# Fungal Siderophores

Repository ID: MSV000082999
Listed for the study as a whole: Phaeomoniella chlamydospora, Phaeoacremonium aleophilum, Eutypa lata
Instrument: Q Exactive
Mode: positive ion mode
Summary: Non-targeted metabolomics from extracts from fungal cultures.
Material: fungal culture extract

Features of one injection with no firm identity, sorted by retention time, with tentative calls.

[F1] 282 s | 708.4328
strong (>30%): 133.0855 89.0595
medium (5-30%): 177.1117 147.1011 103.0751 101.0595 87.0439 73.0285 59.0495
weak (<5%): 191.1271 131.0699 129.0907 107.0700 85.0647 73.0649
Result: Fragments with one fitting formula: 147.1011 C7H15O3+, 103.0751 C5H11O2+, 101.0595 C5H9O2+, 89.0595 C4H9O2+, 87.0439 C4H7O2+, 73.0285 C3H5O2+, 59.0495 C3H7O+. Often a marker: 89.0595 (polyethylene glycol unit); isomers are possible. No confident formula. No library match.

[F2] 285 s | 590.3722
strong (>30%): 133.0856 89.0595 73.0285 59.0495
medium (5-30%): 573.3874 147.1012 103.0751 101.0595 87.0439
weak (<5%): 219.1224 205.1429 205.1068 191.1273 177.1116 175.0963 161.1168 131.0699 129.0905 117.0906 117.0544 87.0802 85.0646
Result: Best ion formula, uncertain: C26H56NO13+. Confidence 0.68.
Possible structures for C26H52O13 [M+NH4]+ (probability): C=COCCOCCOCCOCCOCCOCCOCCOCCOCCOCCOCCOCCO, p=0.32 | CC(C)(C)OC(=O)COCCOCCOCCOCCOCCOCCOCCOCCOCCOCCO, p=0.04 | not listed, p=0.64
Assigned peaks: 191.1273 C9H19O4+ | 147.1012 C7H15O3+ | 103.0751 C5H11O2+ | 101.0595 C5H9O2+ | 89.0595 C4H9O2+ | 87.0439 C4H7O2+ | 73.0285 C3H5O2+ | 59.0495 C3H7O+

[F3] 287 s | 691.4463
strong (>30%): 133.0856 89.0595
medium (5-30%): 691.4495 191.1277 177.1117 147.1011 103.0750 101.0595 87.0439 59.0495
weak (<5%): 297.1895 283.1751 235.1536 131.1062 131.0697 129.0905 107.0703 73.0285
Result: Best ion formula, uncertain: C32H67O15+. Confidence 0.72.
Assigned peaks: 691.4495 C32H67O15+ precursor | 191.1277 C9H19O4+ | 147.1011 C7H15O3+ | 131.0697 C6H11O3+ | 103.0750 C5H11O2+ | 101.0595 C5H9O2+ | 89.0595 C4H9O2+ | 87.0439 C4H7O2+ | 59.0495 C3H7O+

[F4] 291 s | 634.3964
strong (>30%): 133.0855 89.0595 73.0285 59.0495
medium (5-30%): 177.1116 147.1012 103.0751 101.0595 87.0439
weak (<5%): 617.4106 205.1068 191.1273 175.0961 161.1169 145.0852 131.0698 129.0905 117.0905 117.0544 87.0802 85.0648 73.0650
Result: Fragments with one fitting formula: 147.1012 C7H15O3+, 103.0751 C5H11O2+, 101.0595 C5H9O2+, 89.0595 C4H9O2+, 87.0439 C4H7O2+, 73.0285 C3H5O2+, 59.0495 C3H7O+. Often a marker: 89.0595 (polyethylene glycol unit); isomers are possible. No confident formula. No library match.

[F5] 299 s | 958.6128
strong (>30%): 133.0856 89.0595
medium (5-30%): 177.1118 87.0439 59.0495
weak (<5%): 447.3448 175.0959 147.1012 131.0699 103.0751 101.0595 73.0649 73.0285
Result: Fragments with one fitting formula: 89.0595 C4H9O2+, 87.0439 C4H7O2+, 59.0495 C3H7O+. Often a marker: 89.0595 (polyethylene glycol unit); isomers are possible. No confident formula. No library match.

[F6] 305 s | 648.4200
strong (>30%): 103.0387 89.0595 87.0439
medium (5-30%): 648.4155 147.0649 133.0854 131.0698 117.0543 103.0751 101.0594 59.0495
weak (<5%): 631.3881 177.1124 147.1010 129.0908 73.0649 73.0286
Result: Fragments with one fitting formula: 147.0649 C6H11O4+, 131.0698 C6H11O3+, 117.0543 C5H9O3+, 103.0751 C5H11O2+, 103.0387 C4H7O3+, 101.0594 C5H9O2+, 89.0595 C4H9O2+, 87.0439 C4H7O2+, 59.0495 C3H7O+. Often a marker: 89.0595 (polyethylene glycol unit); isomers are possible. Tentative formulas, best first: C33H63NO9P+, score 0.08. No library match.

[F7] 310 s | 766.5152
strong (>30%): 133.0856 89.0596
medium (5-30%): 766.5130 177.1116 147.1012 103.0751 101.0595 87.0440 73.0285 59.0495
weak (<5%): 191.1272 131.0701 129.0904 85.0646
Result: Likely formula C35H72O16 ([M+NH4]+, ion C35H76NO16+). Likely class: Organooxygen compounds. Confidence 0.87.
Assigned peaks: 766.5130 C35H76NO16+ precursor | 191.1272 C9H19O4+ | 147.1012 C7H15O3+ | 103.0751 C5H11O2+ | 101.0595 C5H9O2+ | 89.0596 C4H9O2+ | 87.0440 C4H7O2+ | 73.0285 C3H5O2+ | 59.0495 C3H7O+

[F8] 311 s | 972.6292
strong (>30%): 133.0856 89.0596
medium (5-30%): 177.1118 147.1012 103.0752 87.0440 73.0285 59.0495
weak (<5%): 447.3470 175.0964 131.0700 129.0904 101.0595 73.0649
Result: Best ion formula, uncertain: C44H94NO21+. Confidence 0.58.
Assigned peaks: 147.1012 C7H15O3+ | 103.0752 C5H11O2+ | 101.0595 C5H9O2+ | 89.0596 C4H9O2+ | 87.0440 C4H7O2+ | 73.0285 C3H5O2+ | 59.0495 C3H7O+

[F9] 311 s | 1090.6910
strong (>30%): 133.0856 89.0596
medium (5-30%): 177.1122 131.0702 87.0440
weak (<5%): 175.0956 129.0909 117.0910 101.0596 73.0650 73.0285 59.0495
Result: Fragments with one fitting formula: 131.0702 C6H11O3+, 89.0596 C4H9O2+, 87.0440 C4H7O2+. Often a marker: 89.0596 (polyethylene glycol unit); isomers are possible. No confident formula. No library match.

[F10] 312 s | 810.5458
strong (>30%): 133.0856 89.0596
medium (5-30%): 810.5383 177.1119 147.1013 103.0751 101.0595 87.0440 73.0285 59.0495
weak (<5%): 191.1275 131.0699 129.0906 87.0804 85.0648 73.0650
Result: Fragments with one fitting formula: 147.1013 C7H15O3+, 103.0751 C5H11O2+, 101.0595 C5H9O2+, 89.0596 C4H9O2+, 87.0440 C4H7O2+, 73.0285 C3H5O2+. Often a marker: 89.0596 (polyethylene glycol unit); isomers are possible. No confident formula. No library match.

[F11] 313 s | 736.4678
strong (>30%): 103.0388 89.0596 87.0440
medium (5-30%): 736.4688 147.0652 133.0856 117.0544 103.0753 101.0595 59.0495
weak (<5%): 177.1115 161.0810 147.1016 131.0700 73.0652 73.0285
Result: Likely formula C33H66O16 ([M+NH4]+, ion C33H70NO16+). Confidence 0.75.
Possible structures for C33H66O16 [M+NH4]+ (probability): COCCOCCOCCOCCOCCOCCOCCOCCOCCOCCOCCOCCOCCOCC(=O)OC(C)(C)C, p=0.24 | COC(=O)CCOCCOCCOCCOCCOCCOCCOCCOCCOCCOCCOCCOCCOCCOC(C)C (in silico), p=0.04 | not listed, p=0.72
Assigned peaks: 736.4688 C33H70NO16+ precursor | 147.0652 C6H11O4+ | 131.0700 C6H11O3+ | 117.0544 C5H9O3+ | 103.0753 C5H11O2+ | 103.0388 C4H7O3+ | 101.0595 C5H9O2+ | 89.0596 C4H9O2+ | 87.0440 C4H7O2+ | 73.0285 C3H5O2+ | 59.0495 C3H7O+

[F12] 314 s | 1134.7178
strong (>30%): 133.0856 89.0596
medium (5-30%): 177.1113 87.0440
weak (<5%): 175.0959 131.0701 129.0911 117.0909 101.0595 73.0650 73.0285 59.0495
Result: Fragments with one fitting formula: 89.0596 C4H9O2+, 87.0440 C4H7O2+. Often a marker: 89.0596 (polyethylene glycol unit); isomers are possible. No confident formula. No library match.

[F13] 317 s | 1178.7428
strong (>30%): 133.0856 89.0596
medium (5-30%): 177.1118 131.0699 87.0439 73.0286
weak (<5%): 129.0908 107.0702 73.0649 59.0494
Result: Fragments with one fitting formula: 131.0699 C6H11O3+, 89.0596 C4H9O2+, 87.0439 C4H7O2+, 73.0286 C3H5O2+. Often a marker: 89.0596 (polyethylene glycol unit); isomers are possible. No confident formula. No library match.

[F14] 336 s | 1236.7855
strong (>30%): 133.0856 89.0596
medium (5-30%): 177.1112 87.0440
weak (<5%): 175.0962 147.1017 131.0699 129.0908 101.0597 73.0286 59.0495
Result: Fragments with one fitting formula: 89.0596 C4H9O2+, 87.0440 C4H7O2+. Often a marker: 89.0596 (polyethylene glycol unit); isomers are possible. No confident formula. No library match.

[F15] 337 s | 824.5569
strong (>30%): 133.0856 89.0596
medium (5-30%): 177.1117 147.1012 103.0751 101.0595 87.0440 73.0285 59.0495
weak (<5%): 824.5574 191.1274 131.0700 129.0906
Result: Fragments with one fitting formula: 147.1012 C7H15O3+, 103.0751 C5H11O2+, 101.0595 C5H9O2+, 89.0596 C4H9O2+, 87.0440 C4H7O2+, 73.0285 C3H5O2+, 59.0495 C3H7O+. Often a marker: 89.0596 (polyethylene glycol unit); isomers are possible. No confident formula. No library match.

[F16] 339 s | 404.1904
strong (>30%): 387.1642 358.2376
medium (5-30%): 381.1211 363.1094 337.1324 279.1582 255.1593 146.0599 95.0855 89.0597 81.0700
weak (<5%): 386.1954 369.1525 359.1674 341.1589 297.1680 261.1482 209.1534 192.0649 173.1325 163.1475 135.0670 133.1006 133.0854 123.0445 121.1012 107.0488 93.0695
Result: Best ion formula, uncertain: C18H30NO9+. Another ion of the same compound would help confirm this. Confidence 0.87.
Assigned peaks: 387.1642 C18H27O9+ (loss of NH3) | 279.1582 C16H23O4+ | 255.1593 C14H23O4+ | 95.0855 C7H11+ | 89.0597 C4H9O2+ | 81.0700 C6H9+

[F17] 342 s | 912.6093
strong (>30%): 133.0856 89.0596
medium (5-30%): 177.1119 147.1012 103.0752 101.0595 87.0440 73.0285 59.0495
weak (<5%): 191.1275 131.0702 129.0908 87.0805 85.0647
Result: Fragments with one fitting formula: 147.1012 C7H15O3+, 103.0752 C5H11O2+, 101.0595 C5H9O2+, 89.0596 C4H9O2+, 87.0440 C4H7O2+, 73.0285 C3H5O2+. Often a marker: 89.0596 (polyethylene glycol unit); isomers are possible. No confident formula. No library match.

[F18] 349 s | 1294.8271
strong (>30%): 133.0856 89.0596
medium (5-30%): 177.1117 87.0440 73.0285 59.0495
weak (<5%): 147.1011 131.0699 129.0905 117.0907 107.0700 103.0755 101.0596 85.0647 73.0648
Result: Fragments with one fitting formula: 89.0596 C4H9O2+, 87.0440 C4H7O2+, 73.0285 C3H5O2+. Often a marker: 89.0596 (polyethylene glycol unit); isomers are possible. No confident formula. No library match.

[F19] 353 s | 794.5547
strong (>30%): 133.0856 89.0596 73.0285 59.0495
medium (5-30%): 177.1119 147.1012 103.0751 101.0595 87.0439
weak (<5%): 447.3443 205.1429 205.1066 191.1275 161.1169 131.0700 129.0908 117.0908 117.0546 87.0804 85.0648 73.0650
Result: Fragments with one fitting formula: 147.1012 C7H15O3+, 103.0751 C5H11O2+, 101.0595 C5H9O2+, 89.0596 C4H9O2+, 87.0439 C4H7O2+, 73.0285 C3H5O2+, 59.0495 C3H7O+. Often a marker: 89.0596 (polyethylene glycol unit); isomers are possible. No confident formula. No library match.
